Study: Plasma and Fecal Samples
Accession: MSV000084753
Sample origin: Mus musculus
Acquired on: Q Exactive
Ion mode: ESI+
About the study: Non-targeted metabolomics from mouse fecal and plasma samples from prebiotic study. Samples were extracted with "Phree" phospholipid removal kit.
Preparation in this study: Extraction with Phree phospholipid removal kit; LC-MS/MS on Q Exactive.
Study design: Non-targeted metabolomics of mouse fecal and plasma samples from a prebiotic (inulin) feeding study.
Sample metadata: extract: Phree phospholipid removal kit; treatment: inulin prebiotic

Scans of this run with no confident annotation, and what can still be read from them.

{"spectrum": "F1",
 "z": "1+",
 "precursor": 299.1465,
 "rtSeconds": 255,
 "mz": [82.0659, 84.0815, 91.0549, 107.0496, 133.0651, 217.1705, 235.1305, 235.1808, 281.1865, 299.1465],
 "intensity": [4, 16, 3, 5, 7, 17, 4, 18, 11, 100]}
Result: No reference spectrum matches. Formula: undetermined. Mass differences fit CH2O2 + H2O to 235.1305. Low-mass fragments fit 107.0496 C7H7O+, 91.0549 C7H7+, 84.0815 C5H10N+, 82.0659 C5H8N+. Often a marker: 91.0549 (benzyl or tropylium), 84.0815 (lysine or pipecolate immonium); isomers are possible.

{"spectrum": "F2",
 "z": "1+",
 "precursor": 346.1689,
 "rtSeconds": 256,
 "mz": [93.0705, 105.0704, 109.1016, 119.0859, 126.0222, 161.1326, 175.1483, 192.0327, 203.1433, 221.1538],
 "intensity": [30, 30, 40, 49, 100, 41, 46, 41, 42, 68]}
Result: A weak lead: FA 14:3;O amide of taurine, C16H27NO5S, [M+H]+. Estimated probability 0.80.
Assigned peaks: m/z 93.0705 C7H9+; m/z 105.0704 C8H9+; m/z 109.1016 C8H13+; m/z 119.0859 C9H11+; m/z 126.0222 C2H8NO3S+; m/z 161.1326 C12H17+ loss of C4H11NO5S; m/z 175.1483 C13H19+ loss of C3H9NO5S; m/z 192.0327 C6H10NO4S+ loss of C10H18O; m/z 203.1433 C14H19O+ loss of C2H9NO4S; m/z 221.1538 C14H21O2+ loss of C2H7NO3S

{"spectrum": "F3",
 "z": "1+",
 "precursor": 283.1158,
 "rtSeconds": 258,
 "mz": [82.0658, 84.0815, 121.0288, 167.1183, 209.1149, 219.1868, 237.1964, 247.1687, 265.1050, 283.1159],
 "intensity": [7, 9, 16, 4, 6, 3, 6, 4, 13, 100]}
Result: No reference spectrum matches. Candidate ion formulas, none certain: C10H15N6O4+ (67% of fragment height). The first would be C10H14N6O4 as [M+H]+. If C10H15N6O4+: peaks explained: 265.1050 C10H13N6O3+, 209.1149 C8H13N6O+, 84.0815 C5H10N+, 82.0658 C5H8N+. Mass differences fit H2O to 265.1050, C2H2O3 to 209.1149.

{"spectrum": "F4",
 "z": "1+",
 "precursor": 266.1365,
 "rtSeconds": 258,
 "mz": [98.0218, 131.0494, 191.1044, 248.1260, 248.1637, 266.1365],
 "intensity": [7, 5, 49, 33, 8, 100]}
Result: Best ion formula, uncertain: C12H21NNaO4+. Estimated probability 0.82.
Assigned peaks: m/z 98.0218 C2H5NNaO2+ loss of C10H16O2; m/z 131.0494 C9H7O+ loss of C3H14NNaO3; m/z 191.1044 C10H16NaO2+ loss of C2H5NO2; m/z 248.1260 C12H19NNaO3+ loss of H2O; m/z 266.1365 C12H21NNaO4+ (precursor)

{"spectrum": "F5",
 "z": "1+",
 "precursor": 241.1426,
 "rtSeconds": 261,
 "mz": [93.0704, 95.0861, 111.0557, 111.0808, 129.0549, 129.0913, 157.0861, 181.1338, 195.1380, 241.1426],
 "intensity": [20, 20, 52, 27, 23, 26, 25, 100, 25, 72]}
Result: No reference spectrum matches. Formula: undetermined. Mass differences fit CH2O2 to 195.1380. Low-mass fragments fit 129.0913 C7H13O2+, 129.0549 C6H9O3+, 111.0808 C7H11O+, 95.0861 C7H11+, 93.0704 C7H9+.

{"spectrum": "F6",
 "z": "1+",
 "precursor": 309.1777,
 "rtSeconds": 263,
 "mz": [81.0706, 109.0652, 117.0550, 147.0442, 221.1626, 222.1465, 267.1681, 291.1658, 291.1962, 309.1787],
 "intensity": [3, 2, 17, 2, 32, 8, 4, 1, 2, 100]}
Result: Best ion formula, uncertain: C14H26N2NaO4+. Estimated probability 0.60.
Assigned peaks: m/z 81.0706 C6H9+; m/z 109.0652 C7H9O+; m/z 117.0550 C5H9O3+ loss of C9H17N2NaO; m/z 147.0442 C9H7O2+ loss of C5H19N2NaO2; m/z 221.1626 C11H22N2NaO+ loss of C3H4O3; m/z 222.1465 C11H21NNaO2+ loss of C3H5NO2; m/z 267.1681 C12H24N2NaO3+ loss of C2H2O; m/z 309.1787 C14H26N2NaO4+ (precursor)

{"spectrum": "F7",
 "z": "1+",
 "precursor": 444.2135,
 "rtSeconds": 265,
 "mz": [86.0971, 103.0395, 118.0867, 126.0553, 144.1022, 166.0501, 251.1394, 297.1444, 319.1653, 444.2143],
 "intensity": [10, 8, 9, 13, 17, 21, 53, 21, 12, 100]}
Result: Ion C23H30N3O6+, likely [M+H]+ of C23H29N3O6; structure open. Likely class: Carboxylic acids and derivatives. Estimated probability 0.88.
Assigned peaks: m/z 86.0971 C5H12N+; m/z 103.0395 C4H7O3+; m/z 118.0867 C5H12NO2+; m/z 126.0553 C6H8NO2+; m/z 144.1022 C7H14NO2+; m/z 166.0501 C8H8NO3+; m/z 251.1394 C13H19N2O3+ loss of C10H11NO3; m/z 297.1444 C14H21N2O5+ loss of C9H9NO; m/z 319.1653 C17H23N2O4+ loss of C6H7NO2; m/z 444.2143 C23H30N3O6+ (precursor)

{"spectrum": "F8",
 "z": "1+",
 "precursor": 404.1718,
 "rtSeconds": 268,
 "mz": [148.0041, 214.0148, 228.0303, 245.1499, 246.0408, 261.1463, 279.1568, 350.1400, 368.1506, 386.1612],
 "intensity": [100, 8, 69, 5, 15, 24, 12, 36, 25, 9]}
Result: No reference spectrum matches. Formula: undetermined. Mass differences fit 2 H2O to 368.1506, 3 H2O to 350.1400.

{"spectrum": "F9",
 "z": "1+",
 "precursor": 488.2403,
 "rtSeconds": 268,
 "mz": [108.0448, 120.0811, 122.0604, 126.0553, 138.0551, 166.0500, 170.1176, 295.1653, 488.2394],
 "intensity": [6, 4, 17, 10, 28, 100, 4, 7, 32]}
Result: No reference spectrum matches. Candidate ion formulas, none certain: C25H34N3O7+ (100% of fragment height). Low-mass fragments fit 126.0553 C6H8NO2+, 122.0604 C7H8NO+, 108.0448 C6H6NO+.

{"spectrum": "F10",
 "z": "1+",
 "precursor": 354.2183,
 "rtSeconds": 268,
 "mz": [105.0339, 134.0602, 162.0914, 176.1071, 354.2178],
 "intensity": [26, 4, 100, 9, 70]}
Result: Likely N-[4-(3-benzamidopropylamino)butyl]benzamide, O=C(NCCCCNCCCNC(=O)c1ccccc1)c1ccccc1 (C21H27N3O2, [M+H]+). Estimated probability 0.72.
Assigned peaks: m/z 105.0339 C7H5O+ benzoyl; m/z 162.0914 C10H12NO+ (piece *CCCNC(=O)c1ccccc1); m/z 176.1071 C11H14NO+ (piece *CCCCNC(=O)c1ccccc1); m/z 354.2178 C21H28N3O2+ (precursor)
Candidates for C21H27N3O2 [M+H]+, with the chance of each: N-[4-(3-benzamidopropylamino)butyl]benzamide, O=C(NCCCCNCCCNC(=O)c1ccccc1)c1ccccc1 72%; not listed 28%

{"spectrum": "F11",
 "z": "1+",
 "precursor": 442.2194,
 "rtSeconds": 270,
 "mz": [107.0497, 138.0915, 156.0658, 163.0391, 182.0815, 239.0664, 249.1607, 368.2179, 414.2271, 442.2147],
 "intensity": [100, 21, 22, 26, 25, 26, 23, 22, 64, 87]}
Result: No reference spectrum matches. Formula: undetermined. Low-mass fragments fit 156.0658 C7H10NO3+, 107.0497 C7H7O+.

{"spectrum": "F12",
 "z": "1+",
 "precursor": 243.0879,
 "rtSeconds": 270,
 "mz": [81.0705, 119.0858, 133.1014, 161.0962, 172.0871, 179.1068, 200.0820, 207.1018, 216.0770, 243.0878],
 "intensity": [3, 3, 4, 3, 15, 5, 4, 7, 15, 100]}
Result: [M+H]+ of C12H10N4O2; probably lumichrome, Cc1cc2nc3[nH]c(=O)[nH]c(=O)c3nc2cc1C or a near isomer.

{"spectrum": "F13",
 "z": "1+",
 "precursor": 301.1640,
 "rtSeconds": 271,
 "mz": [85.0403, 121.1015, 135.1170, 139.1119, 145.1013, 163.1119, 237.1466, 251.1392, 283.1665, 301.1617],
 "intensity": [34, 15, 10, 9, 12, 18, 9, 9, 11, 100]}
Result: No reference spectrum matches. Formula: undetermined. Mass differences fit C6H10O5 to 139.1119, C6H12O6 to 121.1015. Low-mass fragments fit 145.1013 C11H13+, 135.1170 C10H15+, 121.1015 C9H13+, 85.0403 C3H5N2O+.

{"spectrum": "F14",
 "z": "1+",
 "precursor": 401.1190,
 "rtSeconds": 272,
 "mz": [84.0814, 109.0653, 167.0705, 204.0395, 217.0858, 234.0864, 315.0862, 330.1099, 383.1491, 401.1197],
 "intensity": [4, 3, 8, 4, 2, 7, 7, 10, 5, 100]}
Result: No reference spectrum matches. Formula: undetermined. Low-mass fragments fit 109.0653 C7H9O+, 84.0814 C5H10N+. Often a marker: 84.0814 (lysine or pipecolate immonium); isomers are possible.

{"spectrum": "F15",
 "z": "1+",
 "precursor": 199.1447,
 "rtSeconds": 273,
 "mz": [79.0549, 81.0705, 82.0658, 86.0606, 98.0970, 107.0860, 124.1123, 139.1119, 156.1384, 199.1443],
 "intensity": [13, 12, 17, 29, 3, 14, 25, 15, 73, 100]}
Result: Ion C10H19N2O2+, likely [M+H]+ of C10H18N2O2; structure open. Estimated probability 0.79.
Assigned peaks: m/z 79.0549 C6H7+ loss of C4H12N2O2; m/z 81.0705 C6H9+ loss of C4H10N2O2; m/z 82.0658 C5H8N+ loss of C5H11NO2; m/z 86.0606 C4H8NO+ loss of C6H11NO; m/z 98.0970 C6H12N+ loss of C4H7NO2; m/z 107.0860 C8H11+ loss of C2H8N2O2; m/z 124.1123 C8H14N+ loss of C2H5NO2; m/z 139.1119 C9H15O+ loss of CH4N2O; m/z 156.1384 C9H18NO+ loss of HNCO; m/z 199.1443 C10H19N2O2+ (precursor)

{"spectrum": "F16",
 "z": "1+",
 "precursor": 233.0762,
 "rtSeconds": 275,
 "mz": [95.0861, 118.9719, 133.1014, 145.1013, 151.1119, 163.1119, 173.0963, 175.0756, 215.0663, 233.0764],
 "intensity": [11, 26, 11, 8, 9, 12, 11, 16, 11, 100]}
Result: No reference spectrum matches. Formula: undetermined. Mass differences fit H2O to 215.0663. Low-mass fragments fit 145.1013 C11H13+, 133.1014 C10H13+.

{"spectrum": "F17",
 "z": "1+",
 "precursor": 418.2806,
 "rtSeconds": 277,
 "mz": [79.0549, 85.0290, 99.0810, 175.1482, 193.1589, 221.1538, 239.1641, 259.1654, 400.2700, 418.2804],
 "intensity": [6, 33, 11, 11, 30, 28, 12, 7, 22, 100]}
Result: Ion C21H40NO7+, likely [M+H]+ of C21H39NO7; structure open. Likely class: Fatty Acyls. Estimated probability 0.96.
Assigned peaks: m/z 79.0549 C6H7+; m/z 85.0290 C4H5O2+; m/z 99.0810 C6H11O+; m/z 175.1482 C13H19+; m/z 193.1589 C13H21O+; m/z 221.1538 C14H21O2+ loss of C7H19NO5; m/z 239.1641 C14H23O3+ loss of C7H17NO4; m/z 400.2700 C21H38NO6+ loss of H2O; m/z 418.2804 C21H40NO7+ (precursor)

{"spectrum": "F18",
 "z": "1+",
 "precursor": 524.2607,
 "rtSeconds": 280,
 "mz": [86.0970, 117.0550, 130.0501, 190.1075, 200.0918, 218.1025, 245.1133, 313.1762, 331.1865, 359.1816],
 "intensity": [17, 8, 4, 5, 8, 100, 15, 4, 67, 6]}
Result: Best ion formula, uncertain: C25H38N3O9+. Another ion of the same compound would help confirm this. Estimated probability 0.52.
Assigned peaks: m/z 86.0970 C5H12N+; m/z 117.0550 C5H9O3+; m/z 130.0501 C5H8NO3+; m/z 190.1075 C8H16NO4+; m/z 200.0918 C9H14NO4+; m/z 218.1025 C9H16NO5+; m/z 245.1133 C10H17N2O5+; m/z 313.1762 C15H25N2O5+; m/z 331.1865 C15H27N2O6+ loss of C10H11NO3; m/z 359.1816 C16H27N2O7+ loss of C9H11NO2

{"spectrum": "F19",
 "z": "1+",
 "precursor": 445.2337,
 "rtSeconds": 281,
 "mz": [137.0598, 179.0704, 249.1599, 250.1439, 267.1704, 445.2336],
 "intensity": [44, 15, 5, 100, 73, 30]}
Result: [M+H]+ of C24H32N2O6; best candidate, uncertain: JBIR-94, COc1cc(CCC(=O)NCCCCNC(=O)CCc2ccc(O)c(OC)c2)ccc1O. Likely class: Phenols. Estimated probability 0.68.
Assigned peaks: m/z 137.0598 C8H9O2+; m/z 179.0704 C10H11O3+; m/z 249.1599 C14H21N2O2+ loss of C10H12O4; m/z 250.1439 C14H20NO3+ loss of C10H13NO3; m/z 267.1704 C14H23N2O3+ loss of C10H10O3; m/z 445.2336 C24H33N2O6+ (precursor)
Candidates for C24H32N2O6 [M+H]+, with the chance of each: JBIR-94, COc1cc(CCC(=O)NCCCCNC(=O)CCc2ccc(O)c(OC)c2)ccc1O 68%; not listed 32%

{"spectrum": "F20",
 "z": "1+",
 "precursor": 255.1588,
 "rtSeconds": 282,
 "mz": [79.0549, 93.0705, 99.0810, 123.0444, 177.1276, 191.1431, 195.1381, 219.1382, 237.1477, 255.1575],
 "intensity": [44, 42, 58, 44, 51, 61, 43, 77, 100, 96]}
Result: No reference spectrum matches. Formula: undetermined. Mass differences fit H2O to 237.1477, 2 H2O to 219.1382, C2H4O2 to 195.1381, CH2O2 + H2O to 191.1431. Low-mass fragments fit 123.0444 C7H7O2+, 99.0810 C6H11O+, 93.0705 C7H9+, 79.0549 C6H7+.

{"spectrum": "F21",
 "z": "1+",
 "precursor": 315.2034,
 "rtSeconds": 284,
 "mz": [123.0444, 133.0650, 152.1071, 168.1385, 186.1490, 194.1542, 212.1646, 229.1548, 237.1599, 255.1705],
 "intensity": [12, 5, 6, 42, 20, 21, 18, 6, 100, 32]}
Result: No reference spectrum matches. Candidate ion formulas, none certain: C14H27N4O4+ (95% of fragment height). Low-mass fragments fit 123.0444 C7H7O2+.

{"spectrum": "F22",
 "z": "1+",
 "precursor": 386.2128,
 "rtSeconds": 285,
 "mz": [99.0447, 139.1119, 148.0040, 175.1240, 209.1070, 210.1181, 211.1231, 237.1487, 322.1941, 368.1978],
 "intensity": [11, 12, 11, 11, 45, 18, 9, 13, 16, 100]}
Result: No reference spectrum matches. Formula: undetermined. Low-mass fragments fit 99.0447 C5H7O2+.

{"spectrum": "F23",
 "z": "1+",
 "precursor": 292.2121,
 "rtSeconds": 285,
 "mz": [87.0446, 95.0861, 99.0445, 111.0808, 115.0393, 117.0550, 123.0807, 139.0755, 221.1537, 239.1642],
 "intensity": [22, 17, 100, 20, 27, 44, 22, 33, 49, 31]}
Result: A weak lead: FA 14:1;O3, C14H26O5, [M+NH4]+. Estimated probability 0.70.
Assigned peaks: m/z 87.0446 C4H7O2+; m/z 95.0861 C7H11+ loss of C7H19NO5; m/z 99.0445 C5H7O2+ loss of C9H23NO3; m/z 111.0808 C7H11O+ loss of C7H19NO4; m/z 115.0393 C5H7O3+ loss of C9H23NO2; m/z 117.0550 C5H9O3+ loss of C9H21NO2; m/z 123.0807 C8H11O+ loss of C6H19NO4; m/z 139.0755 C8H11O2+ loss of C6H19NO3; m/z 221.1537 C14H21O2+ loss of H9NO3; m/z 239.1642 C14H23O3+ loss of 2 H2O + NH3

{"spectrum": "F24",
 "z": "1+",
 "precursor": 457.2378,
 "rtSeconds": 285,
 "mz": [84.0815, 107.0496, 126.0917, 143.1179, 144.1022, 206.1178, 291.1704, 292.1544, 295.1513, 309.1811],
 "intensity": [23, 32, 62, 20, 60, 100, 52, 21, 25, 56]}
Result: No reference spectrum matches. Candidate ion formulas, none certain: C18H37N2O11+ (93% of fragment height). Low-mass fragments fit 144.1022 C7H14NO2+, 126.0917 C7H12NO+, 107.0496 C7H7O+, 84.0815 C5H10N+. Often a marker: 84.0815 (lysine or pipecolate immonium); isomers are possible.

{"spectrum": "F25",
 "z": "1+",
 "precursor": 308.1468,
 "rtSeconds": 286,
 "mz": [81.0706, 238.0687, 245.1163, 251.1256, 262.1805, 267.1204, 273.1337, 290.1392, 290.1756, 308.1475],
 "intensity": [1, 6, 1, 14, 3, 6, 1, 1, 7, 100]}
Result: Best ion formula, uncertain: C14H23NNaO5+. Estimated probability 0.73.
Assigned peaks: m/z 81.0706 C6H9+; m/z 238.0687 C9H13NNaO5+ loss of C5H10; m/z 245.1163 C13H18NaO3+ loss of CH5NO2; m/z 251.1256 C12H20NaO4+ loss of C2H3NO; m/z 267.1204 C12H20NaO5+ loss of C2H3N; m/z 308.1475 C14H23NNaO5+ (precursor)

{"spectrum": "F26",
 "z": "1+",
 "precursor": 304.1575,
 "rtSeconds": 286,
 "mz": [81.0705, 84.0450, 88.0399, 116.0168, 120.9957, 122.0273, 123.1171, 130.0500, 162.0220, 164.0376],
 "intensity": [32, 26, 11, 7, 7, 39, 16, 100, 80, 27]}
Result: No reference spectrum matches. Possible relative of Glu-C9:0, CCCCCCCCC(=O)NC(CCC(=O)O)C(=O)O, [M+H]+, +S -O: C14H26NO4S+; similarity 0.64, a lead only. Candidate ion formulas, none certain: C14H26NO4S+ (100% of fragment height). The first would be C14H25NO4S as [M+H]+. If C14H26NO4S+: assigned ions: 164.0376 C5H10NO3S+, 162.0220 C5H8NO3S+, 130.0500 C5H8NO3+, 123.1171 C9H15+, 122.0273 C3H8NO2S+, 120.9957 C3H5O3S+, 116.0168 C4H6NOS+, 88.0399 C3H6NO2+, 84.0450 C4H6NO+, 81.0705 C6H9+.

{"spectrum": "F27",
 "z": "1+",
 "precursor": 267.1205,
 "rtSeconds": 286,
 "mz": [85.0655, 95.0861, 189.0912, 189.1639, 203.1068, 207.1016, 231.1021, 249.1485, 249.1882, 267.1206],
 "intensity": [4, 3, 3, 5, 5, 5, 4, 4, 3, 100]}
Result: Best ion formula, uncertain: C12H20NaO5+. Estimated probability 0.53.
Assigned peaks: m/z 85.0655 C5H9O+ loss of C7H11NaO4; m/z 95.0861 C7H11+ loss of C5H9NaO5; m/z 189.0912 C12H13O2+ loss of H7NaO3; m/z 207.1016 C12H15O3+ loss of H5NaO2; m/z 267.1206 C12H20NaO5+ (precursor)

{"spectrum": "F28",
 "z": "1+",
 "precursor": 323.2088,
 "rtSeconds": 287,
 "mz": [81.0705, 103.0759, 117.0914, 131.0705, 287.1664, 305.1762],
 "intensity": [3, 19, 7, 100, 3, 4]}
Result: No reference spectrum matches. Formula: undetermined. Low-mass fragments fit 131.0705 C6H11O3+, 117.0914 C6H13O2+, 103.0759 C5H11O2+.

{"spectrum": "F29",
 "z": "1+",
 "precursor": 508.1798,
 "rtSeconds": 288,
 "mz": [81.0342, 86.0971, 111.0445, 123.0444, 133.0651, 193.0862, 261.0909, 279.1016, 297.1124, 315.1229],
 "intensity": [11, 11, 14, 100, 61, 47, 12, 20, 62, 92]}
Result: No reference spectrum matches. Candidate ion formulas, none certain: C19H30N3O13+ (100% of fragment height). Low-mass fragments fit 123.0444 C7H7O2+, 111.0445 C6H7O2+, 86.0971 C5H12N+, 81.0342 C5H5O+.

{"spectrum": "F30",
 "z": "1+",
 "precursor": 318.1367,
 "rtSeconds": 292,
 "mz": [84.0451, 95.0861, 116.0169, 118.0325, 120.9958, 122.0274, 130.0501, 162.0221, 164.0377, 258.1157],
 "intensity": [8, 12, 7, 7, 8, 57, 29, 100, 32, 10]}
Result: Best ion formula, uncertain: C14H24NO5S+. Estimated probability 0.53.
Assigned peaks: m/z 84.0451 C4H6NO+; m/z 95.0861 C7H11+; m/z 116.0169 C4H6NOS+; m/z 118.0325 C4H8NOS+; m/z 120.9958 C3H5O3S+ loss of C11H19NO2; m/z 122.0274 C3H8NO2S+ loss of C11H16O3; m/z 130.0501 C5H8NO3+ loss of C9H16O2S; m/z 162.0221 C5H8NO3S+ loss of C9H16O2; m/z 164.0377 C5H10NO3S+ loss of C9H14O2; m/z 258.1157 C12H20NO3S+ loss of C2H4O2
